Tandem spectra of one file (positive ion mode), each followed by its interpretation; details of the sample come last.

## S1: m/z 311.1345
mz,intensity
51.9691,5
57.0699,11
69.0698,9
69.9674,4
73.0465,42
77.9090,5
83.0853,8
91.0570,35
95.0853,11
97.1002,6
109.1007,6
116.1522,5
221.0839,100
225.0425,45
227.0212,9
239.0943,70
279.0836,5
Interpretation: Reads as siloxane background ion. tR 2077 s.

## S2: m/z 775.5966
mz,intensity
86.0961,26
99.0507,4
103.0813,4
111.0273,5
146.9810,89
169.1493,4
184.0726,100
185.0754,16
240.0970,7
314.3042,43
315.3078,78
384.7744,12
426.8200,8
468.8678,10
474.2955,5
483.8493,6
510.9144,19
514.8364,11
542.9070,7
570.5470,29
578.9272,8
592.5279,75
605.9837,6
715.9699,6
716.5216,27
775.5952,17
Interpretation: Tentatively the lipid PC 34:2 (C42H80NO8P, [M+NH4]+). tR 2077 s.
Assigned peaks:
- 86.0961: C5H12N+
- 184.0726: C5H15NO4P+
- 314.3042: C19H40NO2+
- 474.2955: C24H45NO6P+
- 592.5279: C37H70NO4+
- 716.5216: C39H75NO8P+
- 775.5952: precursor

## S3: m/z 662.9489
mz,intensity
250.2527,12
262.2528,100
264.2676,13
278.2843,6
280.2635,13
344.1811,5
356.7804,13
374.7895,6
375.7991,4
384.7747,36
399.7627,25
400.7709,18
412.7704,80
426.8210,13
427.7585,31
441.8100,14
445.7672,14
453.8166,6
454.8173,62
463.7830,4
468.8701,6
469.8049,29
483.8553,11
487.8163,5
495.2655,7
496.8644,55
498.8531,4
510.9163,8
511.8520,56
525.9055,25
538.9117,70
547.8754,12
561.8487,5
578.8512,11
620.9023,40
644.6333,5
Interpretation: Reads as inorganic or metal-containing ion. tR 2057 s.

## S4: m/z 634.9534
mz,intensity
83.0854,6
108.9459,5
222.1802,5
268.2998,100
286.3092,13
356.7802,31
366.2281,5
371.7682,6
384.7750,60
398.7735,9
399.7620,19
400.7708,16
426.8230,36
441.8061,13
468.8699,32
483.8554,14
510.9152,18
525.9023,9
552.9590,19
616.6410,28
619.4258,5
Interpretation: Reads as inorganic or metal-containing ion. tR 2065 s.

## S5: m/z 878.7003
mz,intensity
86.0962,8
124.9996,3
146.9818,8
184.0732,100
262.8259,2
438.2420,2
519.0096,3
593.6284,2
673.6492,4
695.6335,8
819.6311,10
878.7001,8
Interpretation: Probably PC O-44:5, C52H96NO7P, as [M+H]+. A better scan would help confirm this. tR 2055 s.
Assigned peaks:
- 86.0962: C5H12N+
- 184.0732: C5H15NO4P+
- 695.6335: C47H83O3+
- 878.7001: precursor

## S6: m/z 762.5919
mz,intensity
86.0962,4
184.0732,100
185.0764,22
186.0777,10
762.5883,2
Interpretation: Probably PC 34:1, C42H82NO8P, as [M+H]+. What was isolated is the M+2 isotope of that ion. tR 2060 s.

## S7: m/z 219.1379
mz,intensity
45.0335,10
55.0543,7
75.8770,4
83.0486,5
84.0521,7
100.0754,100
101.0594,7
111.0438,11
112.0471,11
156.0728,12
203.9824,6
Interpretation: Small ions: 111.0438 C6H7O2+, 101.0594 C5H9O2+, 55.0543 C4H7+, 45.0335 C2H5O+. No confident formula. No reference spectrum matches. tR 2064 s.

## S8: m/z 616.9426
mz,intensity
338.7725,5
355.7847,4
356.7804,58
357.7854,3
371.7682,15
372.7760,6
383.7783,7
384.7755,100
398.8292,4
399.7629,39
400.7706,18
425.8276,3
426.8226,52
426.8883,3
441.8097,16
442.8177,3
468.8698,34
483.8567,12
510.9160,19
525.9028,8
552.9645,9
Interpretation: Reads as inorganic or metal-containing ion. tR 2052 s.

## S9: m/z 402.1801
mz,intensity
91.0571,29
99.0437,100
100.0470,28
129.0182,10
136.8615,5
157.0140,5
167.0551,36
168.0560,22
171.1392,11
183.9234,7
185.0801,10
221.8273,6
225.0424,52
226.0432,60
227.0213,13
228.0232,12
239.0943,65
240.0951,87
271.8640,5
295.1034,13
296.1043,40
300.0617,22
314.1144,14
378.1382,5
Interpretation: Small ions: 129.0182 C5H5O4+, 99.0437 C5H7O2+. No confident formula. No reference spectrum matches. tR 2059 s.

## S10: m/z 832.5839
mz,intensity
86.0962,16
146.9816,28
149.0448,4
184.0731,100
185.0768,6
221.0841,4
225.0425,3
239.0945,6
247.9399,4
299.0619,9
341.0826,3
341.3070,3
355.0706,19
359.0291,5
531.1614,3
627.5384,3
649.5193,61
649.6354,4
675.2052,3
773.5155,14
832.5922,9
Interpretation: Composition C46H84NNaO8P+; not identified further. Class: Glycerophospholipids. A better scan would help confirm this. tR 2071 s.
Assigned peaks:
- 86.0962: C5H12N+
- 146.9816: C2H5NaO4P+
- 649.5193: C43H69O4+

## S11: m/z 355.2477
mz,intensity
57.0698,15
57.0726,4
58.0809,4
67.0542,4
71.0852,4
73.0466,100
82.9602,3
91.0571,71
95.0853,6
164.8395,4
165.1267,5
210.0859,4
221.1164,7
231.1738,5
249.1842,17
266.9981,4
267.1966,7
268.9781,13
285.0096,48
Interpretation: Reads as siloxane background ion. tR 2070 s.

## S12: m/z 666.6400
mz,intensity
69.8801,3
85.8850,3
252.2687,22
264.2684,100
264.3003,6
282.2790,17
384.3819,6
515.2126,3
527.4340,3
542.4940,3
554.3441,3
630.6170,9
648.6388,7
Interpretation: Tentatively the lipid Cer 42:1;O3 (C42H83NO4, [M+H]+). tR 2056 s.
Assigned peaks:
- 252.2687: C17H34N+
- 264.2684: C18H34N+
- 282.2790: C18H36NO+
- 384.3819: C24H50NO2+
- 630.6170: C42H80NO2+

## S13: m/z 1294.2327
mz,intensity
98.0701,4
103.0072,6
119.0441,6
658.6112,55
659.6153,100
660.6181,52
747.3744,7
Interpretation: Tentative composition C82H162N2NaO6+. Much of the strong signal is not assigned to this ion. tR 2052 s.

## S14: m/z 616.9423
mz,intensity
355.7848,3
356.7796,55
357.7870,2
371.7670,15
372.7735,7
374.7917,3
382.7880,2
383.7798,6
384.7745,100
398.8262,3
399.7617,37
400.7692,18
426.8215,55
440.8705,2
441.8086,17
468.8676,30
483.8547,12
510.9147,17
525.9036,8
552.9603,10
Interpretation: Reads as inorganic or metal-containing ion. tR 2076 s.

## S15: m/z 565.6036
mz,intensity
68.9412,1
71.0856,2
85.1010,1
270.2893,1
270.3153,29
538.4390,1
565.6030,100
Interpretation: Tentative composition C37H77N2O+. Class: Organic carbonic acids and derivatives. tR 2069 s.
Structure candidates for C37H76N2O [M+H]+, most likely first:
- 0.43 1,3-dioctadecylurea, CCCCCCCCCCCCCCCCCCNC(=O)NCCCCCCCCCCCCCCCCCC
- 0.04 1,1,3,3-tetra(nonyl)urea, CCCCCCCCCN(CCCCCCCCC)C(=O)N(CCCCCCCCC)CCCCCCCCC
- 0.53 other
Assigned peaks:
- 71.0856: C5H11+
- 85.1010: C6H13+
- 270.3153: C18H40N+
- 565.6030: precursor

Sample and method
Source: Homo sapiens
Instrument: Orbitrap Eclipse
Preparation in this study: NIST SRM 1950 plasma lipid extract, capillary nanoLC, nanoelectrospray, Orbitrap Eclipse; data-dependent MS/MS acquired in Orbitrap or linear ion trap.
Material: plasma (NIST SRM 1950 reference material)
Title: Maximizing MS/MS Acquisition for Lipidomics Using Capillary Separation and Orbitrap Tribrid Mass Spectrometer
